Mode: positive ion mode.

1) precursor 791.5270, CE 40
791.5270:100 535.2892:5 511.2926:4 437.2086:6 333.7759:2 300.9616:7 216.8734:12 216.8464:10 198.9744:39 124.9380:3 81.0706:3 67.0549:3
Fragments with one fitting formula: 81.0706 C6H9+, 67.0549 C5H7+. Retention 7.5 min.

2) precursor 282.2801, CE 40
269.1054:54 268.9779:31 265.2723:41 121.1010:33[C9H13+] 97.1013:36[C7H13+] 96.0891:37 95.0860:69[C7H11+] 93.0699:45[C7H9+] 83.0859:49[C6H11+] 82.0735:32 81.0704:74[C6H9+] 79.0548:31[C6H7+] 70.0737:34 69.0705:69[C5H9+] 67.0549:74[C5H7+] 60.0451:100[C2H6NO+] 57.0704:49[C4H9+] 55.0550:71[C4H7+]
Tentative composition C18H36NO+. (p = 0.81). Retention 7.5 min.
Possible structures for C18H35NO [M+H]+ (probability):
  2-aminooctadeca-4,8-dien-1-ol, CCCCCCCCCC=CCCC=CCC(N)CO: 31%
  something else: 69%

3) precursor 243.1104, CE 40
243.1101:100[precursor] 229.0738:7 187.1484:8 173.1331:10 161.1323:5 159.1166:11[C12H15+] 147.1164:6[C11H15+] 145.1014:11[C11H13+] 133.1008:5[C10H13+] 131.0854:12[C10H11+] 119.0852:6[C9H11+] 117.0697:5[C9H9+] 105.0698:6[C8H9+] 95.0860:9[C7H11+] 91.0545:5[C7H7+] 81.0705:9[C6H9+] 67.0546:7[C5H7+] 55.0548:4[C4H7+]
Tentatively O=c1cccc2n1CC1CC2CN(CO)C1 (C12H16N2O2, [M+Na]+). This ion alone may not settle the call. (p = 0.62). Retention 7.5 min.

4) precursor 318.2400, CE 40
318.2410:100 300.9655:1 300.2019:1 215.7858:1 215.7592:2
The ion is C18H33NNaO2+. This ion alone may not settle the call. Retention 7.5 min.

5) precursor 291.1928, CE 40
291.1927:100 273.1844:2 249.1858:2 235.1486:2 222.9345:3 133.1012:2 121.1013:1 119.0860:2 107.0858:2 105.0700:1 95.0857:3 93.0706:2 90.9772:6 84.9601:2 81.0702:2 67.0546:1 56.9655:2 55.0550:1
Fragments with one fitting formula: 121.1013 C9H13+, 107.0858 C8H11+, 95.0857 C7H11+, 93.0706 C7H9+, 81.0702 C6H9+, 67.0546 C5H7+, 55.0550 C4H7+. Retention 7.5 min.

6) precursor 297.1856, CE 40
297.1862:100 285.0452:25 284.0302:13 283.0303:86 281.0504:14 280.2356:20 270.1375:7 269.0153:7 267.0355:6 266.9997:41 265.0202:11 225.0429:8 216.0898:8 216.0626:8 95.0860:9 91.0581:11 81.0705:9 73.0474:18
Fragments with one fitting formula: 95.0860 C7H11+, 81.0705 C6H9+. The spectrum may be mixed. Retention 7.5 min.

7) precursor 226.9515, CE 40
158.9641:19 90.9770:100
Reads as inorganic or metal-containing ion. (p = 0.65). Retention 7.5 min.

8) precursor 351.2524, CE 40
351.2523:100[precursor] 337.2044:26 319.1938:38 282.9052:22 277.2156:23[C18H29O2+] 259.2052:21[C18H27O+] 214.9204:17 147.1169:14[C11H15+] 133.1014:12[C10H13+] 119.0858:12[C9H11+] 107.0857:15[C8H11+] 105.0702:13[C8H9+] 93.0704:20[C7H9+] 91.0549:12[C7H7+] 90.9772:36 81.0704:23[C6H9+] 79.0548:14[C6H7+] 67.0549:17[C5H7+]
Tentative composition C21H35O4+. The call may need more than this one scan. (p = 0.69) The spectrum may be mixed. Retention 7.5 min.
Possible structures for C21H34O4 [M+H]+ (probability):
  Tetrahydrocorticosterone, CC12CC(O)C3C(CCC4CC(O)CCC43C)C1CCC2C(=O)CO: 15%
  something else: 85%

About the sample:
Organism or sample type: Triticum aestivum
Mass spectrometer: Thermo Q Exactive HF-X Orbitrap
Run details: method: positive polarity, C18; extract: 80% methanol; material: grain; strain: Zhoumai 22; chromatography: Reversed phase; Thermo Hypersil GOLD C18 (100 x 2.1mm, 1.9um); cultivar: ZM22
Title: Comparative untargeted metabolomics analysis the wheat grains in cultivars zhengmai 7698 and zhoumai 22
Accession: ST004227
